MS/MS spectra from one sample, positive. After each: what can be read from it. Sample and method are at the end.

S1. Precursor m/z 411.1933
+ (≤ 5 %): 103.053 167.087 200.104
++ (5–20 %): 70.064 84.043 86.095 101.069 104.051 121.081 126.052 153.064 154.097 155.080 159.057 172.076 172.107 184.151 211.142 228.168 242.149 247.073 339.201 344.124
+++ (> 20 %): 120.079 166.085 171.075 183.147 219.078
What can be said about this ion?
Best ion formula, uncertain: C23H27N2O5+. A better scan would help confirm this. Observed at 223 s.

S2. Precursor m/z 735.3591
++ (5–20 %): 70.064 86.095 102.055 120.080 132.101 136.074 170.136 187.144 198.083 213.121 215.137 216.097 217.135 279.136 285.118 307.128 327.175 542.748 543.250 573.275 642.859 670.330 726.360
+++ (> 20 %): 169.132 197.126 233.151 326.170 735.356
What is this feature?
Low-mass fragments fit 120.080 C8H10N+, 102.055 C4H8NO2+. Observed at 233 s.

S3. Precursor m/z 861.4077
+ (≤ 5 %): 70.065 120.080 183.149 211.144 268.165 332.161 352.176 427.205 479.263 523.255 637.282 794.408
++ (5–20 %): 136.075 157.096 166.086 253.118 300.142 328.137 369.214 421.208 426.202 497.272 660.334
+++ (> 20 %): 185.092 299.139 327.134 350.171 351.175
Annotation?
Low-mass fragments fit 166.086 C9H12NO2+, 157.096 C7H13N2O2+, 136.075 C8H10NO+. Observed at 236 s.

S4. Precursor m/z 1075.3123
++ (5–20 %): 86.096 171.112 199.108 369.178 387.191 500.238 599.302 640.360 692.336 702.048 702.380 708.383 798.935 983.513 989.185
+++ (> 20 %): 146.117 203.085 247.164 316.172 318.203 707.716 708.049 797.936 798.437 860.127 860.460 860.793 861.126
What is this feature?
Low-mass fragments fit 171.112 C8H15N2O2+, 146.117 C7H16NO2+, 86.096 C5H12N+. Observed at 241 s.

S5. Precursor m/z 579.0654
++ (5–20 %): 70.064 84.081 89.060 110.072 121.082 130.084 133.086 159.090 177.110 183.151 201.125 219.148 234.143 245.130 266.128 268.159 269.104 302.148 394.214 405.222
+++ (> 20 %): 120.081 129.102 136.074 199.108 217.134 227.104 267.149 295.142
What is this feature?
Low-mass fragments fit 133.086 C6H13O3+, 129.102 C6H13N2O+, 120.081 C8H10N+, 70.064 C4H8N+. Observed at 241 s.

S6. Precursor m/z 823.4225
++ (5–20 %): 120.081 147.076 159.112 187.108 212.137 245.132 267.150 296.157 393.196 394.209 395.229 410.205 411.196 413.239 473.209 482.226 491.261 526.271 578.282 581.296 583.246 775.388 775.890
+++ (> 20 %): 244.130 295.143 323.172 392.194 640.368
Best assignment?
Low-mass fragments fit 159.112 C7H15N2O2+, 147.076 C5H11N2O3+, 120.081 C8H10N+. Observed at 246 s.

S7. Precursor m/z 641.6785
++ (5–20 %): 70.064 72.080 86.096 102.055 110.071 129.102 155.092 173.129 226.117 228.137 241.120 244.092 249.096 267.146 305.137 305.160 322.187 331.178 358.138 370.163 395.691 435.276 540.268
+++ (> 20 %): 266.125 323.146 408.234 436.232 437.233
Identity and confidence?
Low-mass fragments fit 155.092 C6H11N4O+, 129.102 C6H13N2O+, 102.055 C4H8NO2+, 86.096 C5H12N+, 72.080 C4H10N+. Observed at 251 s.

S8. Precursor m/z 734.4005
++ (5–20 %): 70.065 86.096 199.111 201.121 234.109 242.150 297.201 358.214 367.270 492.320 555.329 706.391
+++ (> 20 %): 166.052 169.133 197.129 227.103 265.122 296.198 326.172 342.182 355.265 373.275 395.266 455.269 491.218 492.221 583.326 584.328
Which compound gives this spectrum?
Low-mass fragments fit 169.133 C9H17N2O+, 86.096 C5H12N+, 70.065 C4H8N+. Observed at 252 s.

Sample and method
Sample origin: Mus musculus
Acquired on: impact
Run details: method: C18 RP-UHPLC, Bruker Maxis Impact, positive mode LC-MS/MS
Tags: GNPS, Metabolomics, mus musculus
Accession: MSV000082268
